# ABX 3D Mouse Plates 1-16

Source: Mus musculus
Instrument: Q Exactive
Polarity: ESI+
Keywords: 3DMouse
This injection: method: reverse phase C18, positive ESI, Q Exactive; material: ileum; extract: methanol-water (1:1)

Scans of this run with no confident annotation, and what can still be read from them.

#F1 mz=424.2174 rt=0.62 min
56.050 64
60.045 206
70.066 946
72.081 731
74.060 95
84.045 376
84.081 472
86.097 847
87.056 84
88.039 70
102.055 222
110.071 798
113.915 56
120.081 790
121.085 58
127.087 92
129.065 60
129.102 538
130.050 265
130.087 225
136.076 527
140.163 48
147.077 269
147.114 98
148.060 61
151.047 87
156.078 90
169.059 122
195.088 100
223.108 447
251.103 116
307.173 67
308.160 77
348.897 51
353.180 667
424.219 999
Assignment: Likely formula C17H31N5O6 ([M+Na]+, ion C17H31N5NaO6+). Class: Polypeptides. A better scan would help confirm this. Estimated probability 0.89.
Possible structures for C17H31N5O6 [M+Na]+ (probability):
  CCC(C)C(NC(=O)C(C)NC(=O)C(N)CCC(N)=O)C(=O)NC(C)C(=O)O (in silico) 0.11
  CC(C)CC(NC(=O)C(C)NC(=O)C(N)CCC(N)=O)C(=O)NC(C)C(=O)O (in silico) 0.04
  none of these 0.85
Peaks:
  m/z 56.050 C3H6N+
  m/z 60.045 C2H6NO+
  m/z 70.066 C4H8N+
  m/z 72.081 C4H10N+
  m/z 74.060 C3H8NO+
  m/z 84.045 C4H6NO+
  m/z 84.081 C5H10N+
  m/z 86.097 C5H12N+
  m/z 87.056 C3H7N2O+
  m/z 88.039 C3H6NO2+
  m/z 102.055 C4H8NO2+
  m/z 110.071 C5H8N3+
  m/z 120.081 C8H10N+
  m/z 127.087 C6H11N2O+
  m/z 129.065 C5H9N2O2+
  m/z 129.102 C6H13N2O+
  m/z 130.050 C5H8NO3+
  m/z 130.087 C6H12NO2+
  m/z 136.076 C8H10NO+
  m/z 147.077 C5H11N2O3+
  m/z 156.078 C6H10N3O2+
  m/z 169.059 C5H10N2NaO3+
  m/z 195.088 C8H11N4O2+
  m/z 223.108 C11H15N2O3+
  m/z 251.103 C12H15N2O4+
  m/z 353.180 C14H26N4NaO5+ loss of C3H5NO
  m/z 424.219 C17H31N5NaO6+ (precursor)

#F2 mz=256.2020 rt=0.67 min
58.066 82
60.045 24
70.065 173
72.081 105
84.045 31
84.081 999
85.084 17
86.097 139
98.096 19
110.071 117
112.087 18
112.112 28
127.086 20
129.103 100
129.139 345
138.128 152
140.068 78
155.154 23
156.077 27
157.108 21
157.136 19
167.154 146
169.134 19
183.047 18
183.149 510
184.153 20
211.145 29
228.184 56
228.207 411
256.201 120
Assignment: Ion formula probably C13H26N3O2+. Estimated probability 0.71.
Peaks:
  m/z 58.066 C3H8N+
  m/z 70.065 C4H8N+
  m/z 72.081 C4H10N+
  m/z 84.081 C5H10N+
  m/z 86.097 C5H12N+
  m/z 110.071 C5H8N3+
  m/z 129.103 C6H13N2O+
  m/z 129.139 C7H17N2+
  m/z 138.128 C9H16N+
  m/z 167.154 C10H19N2+ loss of C3H7NO2
  m/z 183.149 C10H19N2O+ loss of C3H7NO
  m/z 228.207 C12H26N3O+ loss of CO
  m/z 256.201 C13H26N3O2+ (precursor)

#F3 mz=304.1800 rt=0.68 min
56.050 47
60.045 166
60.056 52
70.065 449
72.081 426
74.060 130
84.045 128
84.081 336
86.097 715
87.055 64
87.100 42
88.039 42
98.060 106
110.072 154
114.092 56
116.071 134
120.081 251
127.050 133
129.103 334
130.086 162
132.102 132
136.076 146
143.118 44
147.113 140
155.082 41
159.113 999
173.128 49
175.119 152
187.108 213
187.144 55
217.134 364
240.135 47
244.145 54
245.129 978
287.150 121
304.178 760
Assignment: Small ions: 159.113 C7H15N2O2+, 147.113 C6H15N2O2+, 132.102 C6H14NO2+, 130.086 C6H12NO2+, 129.103 C6H13N2O+, 127.050 C5H7N2O2+, 120.081 C8H10N+, 116.071 C5H10NO2+, 114.092 C6H12NO+, 110.072 C5H8N3+, 98.060 C5H8NO+, 87.055 C3H7N2O+, 86.097 C5H12N+, 84.081 C5H10N+, 84.045 C4H6NO+, 74.060 C3H8NO+, 72.081 C4H10N+, 70.065 C4H8N+, 60.045 C2H6NO+.
